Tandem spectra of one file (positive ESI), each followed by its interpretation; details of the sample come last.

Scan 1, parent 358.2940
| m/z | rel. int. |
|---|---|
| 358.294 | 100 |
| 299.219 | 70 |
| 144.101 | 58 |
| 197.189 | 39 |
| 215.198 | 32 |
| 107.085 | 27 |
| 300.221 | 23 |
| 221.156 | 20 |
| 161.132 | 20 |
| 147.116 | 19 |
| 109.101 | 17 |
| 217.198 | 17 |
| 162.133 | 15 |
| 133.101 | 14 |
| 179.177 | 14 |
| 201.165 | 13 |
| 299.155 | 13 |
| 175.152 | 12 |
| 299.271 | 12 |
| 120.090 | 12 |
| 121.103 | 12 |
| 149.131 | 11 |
The ion is C20H40NO4+. Retention 8.0 min.

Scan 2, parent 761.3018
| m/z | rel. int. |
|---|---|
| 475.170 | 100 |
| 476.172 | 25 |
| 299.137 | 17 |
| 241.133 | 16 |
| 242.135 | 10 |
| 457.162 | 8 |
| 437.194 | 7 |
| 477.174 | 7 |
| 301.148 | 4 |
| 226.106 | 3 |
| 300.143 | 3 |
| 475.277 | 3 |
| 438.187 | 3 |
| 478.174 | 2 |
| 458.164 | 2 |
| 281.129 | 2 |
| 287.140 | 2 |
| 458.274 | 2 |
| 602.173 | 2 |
[M+H]+ of C39H44N4O12; a weak lead is C=CC1=C(C)C(=Cc2[nH]c(Cc3[nH]c(C=C4NC(=O)C(C)=C4C=C)c(C)c3CCC(=O)O)c(CCC(=O)OC3C(O)OC(C(=O)O)C(O)C3O)c2C)NC1=O or something close to it. Class: Tetrapyrroles and derivatives. Confidence 0.52. Retention 8.0 min.
Possible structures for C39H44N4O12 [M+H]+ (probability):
0.22 Bilirubin glucuronide, C=CC1=C(C)C(=Cc2[nH]c(Cc3[nH]c(C=C4NC(=O)C(C)=C4C=C)c(C)c3CCC(=O)O)c(CCC(=O)OC3OC(C(=O)O)C(O)C(O)C3O)c2C)NC1=O
0.13 mono(glucosyluronic acid)bilirubin, C=CC1=C(C)C(=Cc2[nH]c(Cc3[nH]c(C=C4NC(=O)C(C)=C4C=C)c(C)c3CCC(=O)OC3OC(C(=O)O)C(O)C(O)C3O)c(CCC(=O)O)c2C)NC1=O
0.12 C=CC1=C(C)C(=Cc2[nH]c(Cc3[nH]c(C=C4NC(=O)C(C)=C4C=C)c(C)c3CCC(=O)O)c(CCC(=O)OC3C(O)OC(C(=O)O)C(O)C3O)c2C)NC1=O
0.04 C=CC1=C(C)C(=Cc2[nH]c(Cc3[nH]c(C=C4NC(=O)C(C)=C4C=C)c(C)c3CCC(=O)OC3C(O)C(O)OC(C(=O)O)C3O)c(CCC(=O)O)c2C)NC1=O
0.03 C=CC1=C(C)C(=Cc2[nH]c(Cc3[nH]c(C=C4NC(=O)C(C)=C4C=C)c(C)c3CCC(=O)O)c(CCC(=O)OC3C(O)C(O)OC(C(=O)O)C3O)c2C)NC1=O
0.46 none of these
Annotated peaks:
241.133 C15H17N2O+
242.135 C7H20N3O6+
299.137 C17H19N2O3+

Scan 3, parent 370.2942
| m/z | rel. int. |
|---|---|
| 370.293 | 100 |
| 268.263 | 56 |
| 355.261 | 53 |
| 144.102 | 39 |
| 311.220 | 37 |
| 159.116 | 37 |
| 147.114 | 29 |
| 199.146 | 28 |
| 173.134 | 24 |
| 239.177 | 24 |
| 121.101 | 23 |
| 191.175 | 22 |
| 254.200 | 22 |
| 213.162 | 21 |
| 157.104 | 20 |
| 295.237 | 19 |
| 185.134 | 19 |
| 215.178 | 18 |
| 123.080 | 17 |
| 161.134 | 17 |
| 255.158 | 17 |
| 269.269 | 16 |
Ion formula probably C21H40NO4+. Much of the strong signal is not assigned to this ion. Retention 8.0 min.

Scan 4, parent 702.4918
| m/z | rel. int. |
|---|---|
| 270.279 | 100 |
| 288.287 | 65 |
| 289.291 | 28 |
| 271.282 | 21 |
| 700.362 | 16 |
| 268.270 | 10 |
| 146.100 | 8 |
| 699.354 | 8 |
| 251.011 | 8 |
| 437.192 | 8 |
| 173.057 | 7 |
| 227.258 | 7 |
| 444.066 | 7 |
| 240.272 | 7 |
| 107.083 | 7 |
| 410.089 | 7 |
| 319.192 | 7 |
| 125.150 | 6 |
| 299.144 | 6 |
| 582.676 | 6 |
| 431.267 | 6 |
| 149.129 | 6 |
Ranked ion formulas (unconfirmed): C41H68NO8+, score 0.11. Retention 8.1 min.

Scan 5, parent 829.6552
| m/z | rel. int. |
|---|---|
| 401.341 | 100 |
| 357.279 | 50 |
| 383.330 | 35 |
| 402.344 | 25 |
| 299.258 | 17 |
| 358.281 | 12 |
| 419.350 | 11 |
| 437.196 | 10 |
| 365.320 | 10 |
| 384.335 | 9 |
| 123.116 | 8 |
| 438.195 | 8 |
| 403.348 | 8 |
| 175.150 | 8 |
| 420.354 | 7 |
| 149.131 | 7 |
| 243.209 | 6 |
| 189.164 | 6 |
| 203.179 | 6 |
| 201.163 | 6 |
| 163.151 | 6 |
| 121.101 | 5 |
Fragments with one fitting formula: 123.116 C9H15+, 121.101 C9H13+. Retention 8.3 min.

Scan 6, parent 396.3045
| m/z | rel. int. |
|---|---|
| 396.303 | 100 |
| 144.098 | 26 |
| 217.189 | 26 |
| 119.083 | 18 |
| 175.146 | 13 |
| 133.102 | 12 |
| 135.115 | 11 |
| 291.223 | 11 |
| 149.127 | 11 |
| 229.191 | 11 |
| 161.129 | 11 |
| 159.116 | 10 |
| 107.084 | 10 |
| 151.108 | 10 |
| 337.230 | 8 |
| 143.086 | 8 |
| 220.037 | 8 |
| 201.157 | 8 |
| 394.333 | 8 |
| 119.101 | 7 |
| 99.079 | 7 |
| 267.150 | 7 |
Neutral losses: C3H9N to 337.230. Fragments with one fitting formula: 159.116 C12H15+, 149.127 C6H17N2O2+. Retention 8.4 min.

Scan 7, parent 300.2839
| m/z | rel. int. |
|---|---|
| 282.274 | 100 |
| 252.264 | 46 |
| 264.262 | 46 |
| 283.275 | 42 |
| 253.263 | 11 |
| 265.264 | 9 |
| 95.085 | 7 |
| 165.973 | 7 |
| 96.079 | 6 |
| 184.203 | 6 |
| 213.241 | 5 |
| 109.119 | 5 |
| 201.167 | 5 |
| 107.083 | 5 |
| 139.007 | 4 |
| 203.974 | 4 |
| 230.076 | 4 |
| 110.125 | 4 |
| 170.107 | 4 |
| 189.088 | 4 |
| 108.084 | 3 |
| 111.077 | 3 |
Neutral losses: H2O to 282.274, 2 H2O to 264.262. Fragments with one fitting formula: 95.085 C7H11+. Retention 8.5 min.

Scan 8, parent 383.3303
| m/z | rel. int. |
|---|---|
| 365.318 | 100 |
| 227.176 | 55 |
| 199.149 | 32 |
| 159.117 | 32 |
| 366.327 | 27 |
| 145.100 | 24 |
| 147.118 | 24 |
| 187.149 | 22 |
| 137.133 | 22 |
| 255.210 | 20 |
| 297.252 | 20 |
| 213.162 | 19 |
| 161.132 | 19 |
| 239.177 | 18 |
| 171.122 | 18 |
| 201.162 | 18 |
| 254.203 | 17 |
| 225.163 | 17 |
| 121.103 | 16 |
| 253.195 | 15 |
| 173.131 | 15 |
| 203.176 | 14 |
C27H43O+; most likely C27H46O3 as [M+H-2H2O]+. No structure assigned. Confidence 0.75. Retention 8.5 min.
Possible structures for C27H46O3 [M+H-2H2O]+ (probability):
0.10 CC(C)=CCCC(C)C1CCC2C3C(O)CC4CC(O)CCC4(C)C3CC(O)C12C
0.90 none of these
Annotated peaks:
137.133 C10H17+
145.100 C11H13+
161.132 C12H17+
173.131 C13H17+
201.162 C15H21+ loss of C12H22O
213.162 C16H21+ loss of C11H22O
225.163 C17H21+ loss of C10H22O
239.177 C18H23+ loss of C9H20O
253.195 C19H25+ loss of C8H18O
254.203 C19H26+•
255.210 C19H27+ loss of C8H16O
365.318 C27H41+ loss of H2O
366.327 C27H42+•

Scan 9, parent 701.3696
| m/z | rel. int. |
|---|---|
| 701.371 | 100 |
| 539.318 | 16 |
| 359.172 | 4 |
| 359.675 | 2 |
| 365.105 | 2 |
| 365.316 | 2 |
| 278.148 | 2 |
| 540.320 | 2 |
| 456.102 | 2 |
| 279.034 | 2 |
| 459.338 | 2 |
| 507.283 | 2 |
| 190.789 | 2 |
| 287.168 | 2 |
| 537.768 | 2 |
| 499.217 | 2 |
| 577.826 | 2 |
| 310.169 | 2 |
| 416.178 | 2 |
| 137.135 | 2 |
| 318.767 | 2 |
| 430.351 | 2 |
Ranked ion formulas (unconfirmed): C41H48F3N4O3+, score 0.47. Neutral losses: C6H10O5 to 539.318. Retention 8.5 min.

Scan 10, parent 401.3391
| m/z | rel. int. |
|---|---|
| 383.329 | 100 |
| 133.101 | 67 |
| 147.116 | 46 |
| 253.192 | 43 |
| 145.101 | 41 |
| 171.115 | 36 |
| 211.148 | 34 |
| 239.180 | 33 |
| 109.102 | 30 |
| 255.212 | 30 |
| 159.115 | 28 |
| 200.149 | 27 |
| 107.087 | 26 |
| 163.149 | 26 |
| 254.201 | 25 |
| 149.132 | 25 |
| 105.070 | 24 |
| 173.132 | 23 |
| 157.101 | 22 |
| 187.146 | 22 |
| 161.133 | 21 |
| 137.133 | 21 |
Ion formula probably C27H45O2+. Class: Steroids and steroid derivatives. Confidence 0.89. Retention 8.7 min.
Possible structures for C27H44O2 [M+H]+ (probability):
0.18 CC(C)CC=CC(C)C1C(O)CC2C3CC=C4CC(O)CCC4(C)C3CCC21C
0.17 CC(C)CC=CC(C)C1CCC2C3CC=C4CC(O)CCC4(C)C3C(O)CC12C
0.05 CC(C)CC=CC(C)C1CCC2=C3C(O)CC4CC(O)CCC4(C)C3CCC21C
0.03 alfacalcidol, C=C1C(=CC=C2CCCC3(C)C2CCC3C(C)CCCC(C)C)CC(O)CC1O
0.57 none of these
Annotated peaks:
105.070 C8H9+
133.101 C10H13+
137.133 C10H17+
145.101 C11H13+
147.116 C11H15+
149.132 C11H17+
157.101 C12H13+
161.133 C12H17+
171.115 C13H15+
173.132 C13H17+
187.146 C14H19+
211.148 C16H19+ loss of C11H26O2
254.201 C19H26+•
383.329 C27H43O+ loss of H2O

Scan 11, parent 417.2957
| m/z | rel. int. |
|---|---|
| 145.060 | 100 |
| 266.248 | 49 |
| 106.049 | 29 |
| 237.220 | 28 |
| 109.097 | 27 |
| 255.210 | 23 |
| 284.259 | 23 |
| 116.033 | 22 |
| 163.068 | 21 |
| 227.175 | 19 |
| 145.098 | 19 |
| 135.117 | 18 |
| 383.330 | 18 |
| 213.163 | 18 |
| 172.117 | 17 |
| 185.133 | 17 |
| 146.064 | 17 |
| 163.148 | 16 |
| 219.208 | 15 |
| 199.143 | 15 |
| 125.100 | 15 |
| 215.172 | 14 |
C21H41N2O6+; most likely C21H40N2O6 as [M+H]+. No structure assigned. A better scan would help confirm this. Confidence 0.90. Retention 8.7 min.
Possible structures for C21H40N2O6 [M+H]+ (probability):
0.10 CCCCCCCCCCCCCC(O)CC(=O)NCC(=O)NC(CO)C(=O)O (in silico)
0.06 CC(C)CCCCCCCCCCC(O)CC(=O)NCC(=O)NC(CO)C(=O)O (in silico)
0.84 none of these
Annotated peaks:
106.049 C3H8NO3+
116.033 C4H6NO3+
135.117 C10H15+
145.060 C5H9N2O3+
163.148 C12H19+
185.133 C14H17+
199.143 C10H19N2O2+
213.163 C16H21+
219.208 C16H27+ loss of C5H14N2O6
227.175 C12H23N2O2+ loss of C9H18O4
237.220 C16H29O+ loss of C5H12N2O5
255.210 C19H27+ loss of C2H14N2O6
266.248 C17H32NO+ loss of C4H9NO5

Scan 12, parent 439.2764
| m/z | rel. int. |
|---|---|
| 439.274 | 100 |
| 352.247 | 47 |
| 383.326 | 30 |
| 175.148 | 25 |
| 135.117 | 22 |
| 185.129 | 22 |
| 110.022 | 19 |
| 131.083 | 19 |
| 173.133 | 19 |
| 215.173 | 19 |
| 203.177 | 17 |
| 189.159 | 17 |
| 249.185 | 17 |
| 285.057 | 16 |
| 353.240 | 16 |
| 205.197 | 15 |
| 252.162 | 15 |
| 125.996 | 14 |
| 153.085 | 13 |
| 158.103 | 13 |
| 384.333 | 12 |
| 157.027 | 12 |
Fragments with one fitting formula: 173.133 C13H17+. Retention 8.8 min.

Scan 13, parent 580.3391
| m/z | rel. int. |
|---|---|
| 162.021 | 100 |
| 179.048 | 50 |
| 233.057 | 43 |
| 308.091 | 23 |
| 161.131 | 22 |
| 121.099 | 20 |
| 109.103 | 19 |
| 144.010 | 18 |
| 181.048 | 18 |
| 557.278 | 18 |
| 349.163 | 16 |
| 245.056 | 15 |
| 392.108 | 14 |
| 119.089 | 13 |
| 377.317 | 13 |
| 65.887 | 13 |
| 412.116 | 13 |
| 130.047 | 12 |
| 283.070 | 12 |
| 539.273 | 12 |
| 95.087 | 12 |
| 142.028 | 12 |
C30H50N3O6S+; most likely C30H49N3O6S as [M+H]+. No structure assigned. Confidence 0.76. Retention 8.9 min.
Possible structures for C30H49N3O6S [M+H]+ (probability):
0.44 CC(C)=CCCC(C)=CCCC(C)=CCCC(C)=CCSCC(NC(=O)CCC(N)C(=O)O)C(=O)NCC(=O)O
0.17 CC(C)=CCCC(C)=CCCC(C)=CCCC(C)=CCNC(CCC(=O)NC(CS)C(=O)NCC(=O)O)C(=O)O
0.39 none of these
Annotated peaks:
119.089 C6H15S+
144.010 C5H6NO2S+
161.131 C12H17+
162.021 C5H8NO3S+
245.056 C12H9N2O4+
283.070 C15H11N2O4+
349.163 C19H25O6+

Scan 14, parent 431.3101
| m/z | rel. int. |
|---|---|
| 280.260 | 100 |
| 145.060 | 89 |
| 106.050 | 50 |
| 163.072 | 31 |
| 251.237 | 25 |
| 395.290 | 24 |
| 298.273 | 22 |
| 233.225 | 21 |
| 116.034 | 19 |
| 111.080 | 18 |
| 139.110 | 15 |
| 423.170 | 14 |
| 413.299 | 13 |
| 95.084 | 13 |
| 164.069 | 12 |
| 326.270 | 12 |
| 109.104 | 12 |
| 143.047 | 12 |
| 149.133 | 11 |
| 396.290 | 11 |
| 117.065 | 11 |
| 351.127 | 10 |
[M+H]+ of C22H42N2O6; a weak lead is N-3-hydroxy-13-methyl-hexadecanoyl glycyl-serine, CC(C)CCCCCCCCCCCC(O)CC(=O)NCC(=O)NC(CO)C(=O)O or something close to it. Class: Carboxylic acids and derivatives. Confidence 0.61. Retention 9.2 min.
Possible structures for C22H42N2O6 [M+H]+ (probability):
0.61 N-3-hydroxy-13-methyl-hexadecanoyl glycyl-serine, CC(C)CCCCCCCCCCCC(O)CC(=O)NCC(=O)NC(CO)C(=O)O
0.04 CCCCCCCCCCCCCCC(O)CC(=O)NCC(=O)NC(CO)C(=O)O (in silico)
0.35 none of these
Annotated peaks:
106.050 C3H8NO3+
111.080 C7H11O+
116.034 C4H6NO3+
117.065 C4H9N2O2+
139.110 C9H15O+
143.047 C10H7O+
145.060 C5H9N2O3+
164.069 C9H10NO2+
233.225 C17H29+ loss of C5H14N2O6
251.237 C17H31O+ loss of C5H12N2O5
280.260 C18H34NO+ loss of C4H9NO5
298.273 C18H36NO2+ loss of C4H7NO4
395.290 C22H39N2O4+ loss of 2 H2O
413.299 C22H41N2O5+ loss of H2O

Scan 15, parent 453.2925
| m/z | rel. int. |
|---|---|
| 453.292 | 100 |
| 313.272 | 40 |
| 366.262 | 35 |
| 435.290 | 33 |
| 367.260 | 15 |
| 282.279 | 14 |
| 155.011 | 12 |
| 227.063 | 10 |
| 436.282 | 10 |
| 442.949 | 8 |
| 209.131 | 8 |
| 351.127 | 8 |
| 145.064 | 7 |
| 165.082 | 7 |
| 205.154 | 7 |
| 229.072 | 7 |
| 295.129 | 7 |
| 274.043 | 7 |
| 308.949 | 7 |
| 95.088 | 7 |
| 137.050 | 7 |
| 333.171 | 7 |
Ion formula probably C22H42N2NaO6+. This ion alone may not settle the call. Retention 9.2 min.

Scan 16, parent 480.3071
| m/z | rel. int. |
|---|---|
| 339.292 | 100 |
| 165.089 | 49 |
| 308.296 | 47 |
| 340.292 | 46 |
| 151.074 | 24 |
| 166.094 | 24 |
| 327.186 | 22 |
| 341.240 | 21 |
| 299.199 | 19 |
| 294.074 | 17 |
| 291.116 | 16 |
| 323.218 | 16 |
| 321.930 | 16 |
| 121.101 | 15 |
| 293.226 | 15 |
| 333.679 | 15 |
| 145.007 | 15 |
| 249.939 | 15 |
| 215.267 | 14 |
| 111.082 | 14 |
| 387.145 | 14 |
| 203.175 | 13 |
Ion formula probably C23H47NO7P+. The call may need more than this one scan. Retention 9.3 min.

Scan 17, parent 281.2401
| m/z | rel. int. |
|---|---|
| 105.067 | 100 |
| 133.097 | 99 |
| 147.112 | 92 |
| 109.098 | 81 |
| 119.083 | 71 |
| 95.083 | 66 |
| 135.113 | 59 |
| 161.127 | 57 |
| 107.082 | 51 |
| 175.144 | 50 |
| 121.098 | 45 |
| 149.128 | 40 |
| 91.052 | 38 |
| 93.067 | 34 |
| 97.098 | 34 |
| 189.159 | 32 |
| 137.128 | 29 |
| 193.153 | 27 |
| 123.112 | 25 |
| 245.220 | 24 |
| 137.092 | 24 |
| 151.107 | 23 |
No annotation. Retention 9.6 min.

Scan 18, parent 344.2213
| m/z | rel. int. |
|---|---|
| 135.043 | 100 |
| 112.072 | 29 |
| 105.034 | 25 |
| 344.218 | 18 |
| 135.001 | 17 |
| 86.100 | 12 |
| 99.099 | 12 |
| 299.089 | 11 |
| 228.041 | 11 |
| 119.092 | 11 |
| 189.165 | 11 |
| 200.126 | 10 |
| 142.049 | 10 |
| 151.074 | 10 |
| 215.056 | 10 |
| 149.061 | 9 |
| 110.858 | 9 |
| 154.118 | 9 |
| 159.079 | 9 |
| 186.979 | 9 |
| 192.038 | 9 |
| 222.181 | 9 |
C21H30NO3+; most likely C21H29NO3 as [M+H]+. No structure assigned. Retention 9.8 min.

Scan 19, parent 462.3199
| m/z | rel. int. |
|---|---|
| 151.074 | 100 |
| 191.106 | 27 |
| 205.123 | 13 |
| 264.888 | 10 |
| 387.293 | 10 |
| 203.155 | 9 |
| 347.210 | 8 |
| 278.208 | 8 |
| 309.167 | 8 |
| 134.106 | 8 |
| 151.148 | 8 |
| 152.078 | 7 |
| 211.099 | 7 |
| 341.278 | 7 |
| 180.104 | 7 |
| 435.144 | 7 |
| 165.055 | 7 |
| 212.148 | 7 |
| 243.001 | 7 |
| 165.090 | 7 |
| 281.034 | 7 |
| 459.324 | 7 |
Ion formula probably C27H44NO5+. Confidence 0.76. Retention 9.8 min.
Annotated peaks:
151.074 C9H11O2+
151.148 C11H19+
165.090 C10H13O2+
191.106 C12H15O2+
205.123 C13H17O2+
309.167 C17H25O5+ loss of C10H19N

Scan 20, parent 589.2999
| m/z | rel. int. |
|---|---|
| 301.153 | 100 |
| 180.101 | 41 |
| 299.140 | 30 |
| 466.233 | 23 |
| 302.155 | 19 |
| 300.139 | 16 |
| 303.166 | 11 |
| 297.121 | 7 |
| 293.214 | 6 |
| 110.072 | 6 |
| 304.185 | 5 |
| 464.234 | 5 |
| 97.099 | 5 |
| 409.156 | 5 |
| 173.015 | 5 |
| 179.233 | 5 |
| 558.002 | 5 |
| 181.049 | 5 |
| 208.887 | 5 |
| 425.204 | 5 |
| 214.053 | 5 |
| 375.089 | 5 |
C33H41N4O6+; most likely C33H40N4O6 as [M+H]+. No structure assigned. Class: Tetrapyrroles and derivatives. Confidence 0.90. Retention 9.8 min.
Possible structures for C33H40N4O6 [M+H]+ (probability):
0.30 C=CC1=C(C)C(Cc2[nH]c(Cc3[nH]c(CC4NC(=O)C(C)=C4C=C)c(C)c3CCC(=O)O)c(CCC(=O)O)c2C)NC1=O
0.70 none of these
Annotated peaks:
180.101 C10H14NO2+
297.121 C17H17N2O3+
299.140 C17H19N2O3+
301.153 C17H21N2O3+
303.166 C12H23N4O5+
304.185 C13H26N3O5+
425.204 C24H29N2O5+ loss of C9H12N2O
464.234 C30H30N3O2+ loss of C3H11NO4

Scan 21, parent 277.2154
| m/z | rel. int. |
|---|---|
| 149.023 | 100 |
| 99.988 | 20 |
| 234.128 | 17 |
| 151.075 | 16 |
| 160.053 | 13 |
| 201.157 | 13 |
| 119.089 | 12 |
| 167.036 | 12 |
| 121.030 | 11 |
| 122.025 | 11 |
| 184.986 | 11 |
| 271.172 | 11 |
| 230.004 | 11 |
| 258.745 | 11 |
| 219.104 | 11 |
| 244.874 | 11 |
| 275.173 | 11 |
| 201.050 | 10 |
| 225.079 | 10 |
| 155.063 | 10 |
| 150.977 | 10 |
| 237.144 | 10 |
Not annotated. Retention 9.8 min.

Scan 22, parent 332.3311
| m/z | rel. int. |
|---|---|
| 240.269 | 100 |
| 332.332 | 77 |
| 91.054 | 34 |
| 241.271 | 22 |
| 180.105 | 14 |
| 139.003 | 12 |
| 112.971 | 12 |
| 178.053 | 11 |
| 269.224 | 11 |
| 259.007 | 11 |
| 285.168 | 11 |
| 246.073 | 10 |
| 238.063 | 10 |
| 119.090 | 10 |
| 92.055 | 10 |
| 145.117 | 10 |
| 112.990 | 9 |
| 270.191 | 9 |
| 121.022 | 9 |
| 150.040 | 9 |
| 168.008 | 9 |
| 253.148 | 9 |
[M]+ of C23H42N; a weak lead is Benzyl-dimethyl-tetradecylammonium, CCCCCCCCCCCCCC[N+](C)(C)Cc1ccccc1 or something close to it. Class: Benzene and substituted derivatives. Confidence 0.58. Retention 9.8 min.
Possible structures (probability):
0.58 Benzyl-dimethyl-tetradecylammonium, CCCCCCCCCCCCCC[N+](C)(C)Cc1ccccc1 as [M]+
0.06 N-benzylhexadecan-1-amine, CCCCCCCCCCCCCCCCNCc1ccccc1 as [M+H]+
0.06 Piptamine(antibiotic), CCCCCCCCCCCCCCCN(C)Cc1ccccc1 as [M+H]+
0.30 none of these
Annotated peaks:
91.054 C7H7+
240.269 C16H34N+ loss of C7H8
332.332 C23H42N+ precursor

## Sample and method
Source: Homo sapiens
Mass spectrometer: maXis
Preparation in this study: C18 reversed-phase LC-MS/MS, positive polarity, maXis instrument.
Sample metadata: clinical group: inflammatory bowel disease; material: stool; method: C18 LC-MS/MS, positive mode, maXis
Title: IBD Biobank Stool Samples - C18-LC-MS/MS Positive Polarity
Tags: Human, IBD, Stool
